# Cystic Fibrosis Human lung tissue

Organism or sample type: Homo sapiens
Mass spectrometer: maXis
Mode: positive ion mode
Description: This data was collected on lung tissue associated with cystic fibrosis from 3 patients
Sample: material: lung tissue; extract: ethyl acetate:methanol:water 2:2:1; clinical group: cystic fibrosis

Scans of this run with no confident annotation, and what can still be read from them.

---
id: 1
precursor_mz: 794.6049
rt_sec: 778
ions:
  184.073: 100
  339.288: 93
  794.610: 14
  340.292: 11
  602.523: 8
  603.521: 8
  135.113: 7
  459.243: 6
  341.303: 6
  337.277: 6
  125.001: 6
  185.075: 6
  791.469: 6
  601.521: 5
C46H85NO7P+; most likely C46H84NO7P as [M+H]+. No structure assigned. Class: Glycerophospholipids. A better scan would help confirm this. (p = 0.71).
Annotated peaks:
339.288 C21H39O3+
341.303 C21H41O3+
601.521 C39H69O4+
602.523 C35H73NO4P+
794.610 precursor

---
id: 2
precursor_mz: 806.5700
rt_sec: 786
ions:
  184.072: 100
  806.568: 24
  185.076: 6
C46H81NO8P+; most likely C46H80NO8P as [M+H]+. No structure assigned. Class: Glycerophospholipids. A better scan would help confirm this. (p = 0.85)

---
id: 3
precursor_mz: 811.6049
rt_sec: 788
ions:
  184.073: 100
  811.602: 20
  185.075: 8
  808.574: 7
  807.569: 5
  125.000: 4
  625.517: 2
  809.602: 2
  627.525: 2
Likely the lipid PC 38:4 (C46H84NO8P, [M+H]+). What was isolated is the M+1 isotope of that ion. (p = 0.85)

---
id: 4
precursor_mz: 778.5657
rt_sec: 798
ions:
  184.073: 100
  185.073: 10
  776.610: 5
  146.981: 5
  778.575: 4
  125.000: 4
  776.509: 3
C45H81NO7P+; most likely C45H80NO7P as [M+H]+. No structure assigned. (p = 0.90)

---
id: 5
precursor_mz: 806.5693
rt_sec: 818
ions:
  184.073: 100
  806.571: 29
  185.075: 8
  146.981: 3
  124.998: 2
C46H81NO8P+; most likely C46H80NO8P as [M+H]+. No structure assigned. Class: Glycerophospholipids. A better scan would help confirm this. (p = 0.81)

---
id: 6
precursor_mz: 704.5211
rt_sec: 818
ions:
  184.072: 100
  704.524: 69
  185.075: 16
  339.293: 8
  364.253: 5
Likely the lipid PC 30:1 (C38H74NO8P, [M+H]+). (p = 0.88)

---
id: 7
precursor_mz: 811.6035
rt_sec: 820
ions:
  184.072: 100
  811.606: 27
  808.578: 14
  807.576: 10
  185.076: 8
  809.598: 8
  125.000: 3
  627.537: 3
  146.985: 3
Likely the lipid PC 38:4 (C46H84NO8P, [M+H]+). What was isolated is the M+1 isotope of that ion. (p = 0.83)

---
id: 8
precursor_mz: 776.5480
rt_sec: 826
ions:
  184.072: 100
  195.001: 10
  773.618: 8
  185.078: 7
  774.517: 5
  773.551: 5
Ion formula probably C41H79NO10P+.

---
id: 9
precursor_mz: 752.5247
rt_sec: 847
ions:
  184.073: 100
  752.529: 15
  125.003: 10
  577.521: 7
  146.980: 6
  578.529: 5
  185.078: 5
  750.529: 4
Ion formula probably C42H75NO8P+. A better scan would help confirm this. (p = 0.59).
Annotated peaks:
577.521 C37H69O4+
752.529 precursor

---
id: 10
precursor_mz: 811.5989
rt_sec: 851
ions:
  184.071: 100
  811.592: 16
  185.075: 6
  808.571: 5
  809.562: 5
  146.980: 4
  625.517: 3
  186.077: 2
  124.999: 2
Likely the lipid PC 38:4 (C46H84NO8P, [M+H]+). What was isolated is the M+1 isotope of that ion. (p = 0.84)

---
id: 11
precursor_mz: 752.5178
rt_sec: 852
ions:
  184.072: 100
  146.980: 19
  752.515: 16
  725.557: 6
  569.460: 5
C42H75NO8P+; most likely C42H74NO8P as [M+H]+. No structure assigned. (p = 0.81).
Annotated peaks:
569.460 C37H61O4+
752.515 precursor

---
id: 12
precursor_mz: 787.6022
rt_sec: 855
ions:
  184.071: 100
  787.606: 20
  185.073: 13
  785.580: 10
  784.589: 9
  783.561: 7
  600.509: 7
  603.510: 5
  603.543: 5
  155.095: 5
Ion formula C44H85NO8P+; adduct and structure open. What was isolated is the M+1 isotope of that ion.

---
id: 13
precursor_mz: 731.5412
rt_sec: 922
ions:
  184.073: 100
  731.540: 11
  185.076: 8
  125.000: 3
Likely the lipid PC 32:2 (C40H76NO8P, [M+H]+). What was isolated is the M+1 isotope of that ion. (p = 0.80)

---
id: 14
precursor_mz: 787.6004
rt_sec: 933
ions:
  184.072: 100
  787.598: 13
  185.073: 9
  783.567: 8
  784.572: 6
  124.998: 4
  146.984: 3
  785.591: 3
Ion formula C44H85NO8P+; adduct and structure open. Class: Glycerophospholipids. What was isolated is the M+1 isotope of that ion. (p = 0.93)

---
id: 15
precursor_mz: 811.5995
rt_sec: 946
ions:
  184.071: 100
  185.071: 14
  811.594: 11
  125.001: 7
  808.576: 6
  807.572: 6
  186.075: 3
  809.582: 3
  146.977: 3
Likely the lipid PC 38:4 (C46H84NO8P, [M+H]+). What was isolated is the M+1 isotope of that ion. (p = 0.83)
